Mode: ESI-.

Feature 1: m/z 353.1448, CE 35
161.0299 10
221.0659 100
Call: Tentative composition C14H25O10-. Eluted at 27.5 min.
Assigned peaks: 221.0659 = C8H13O7-

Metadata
Listed for the study as a whole: Petroselinum crispum, blank sample
Instrument: LTQ-FT (Thermo Fisher Scientific)
This injection: tissue: root; treatment: cultivation shelf grown; cultivar: Paramount; organism: Petroselinum crispum
Study: LC-MS analysis of parsley
Repository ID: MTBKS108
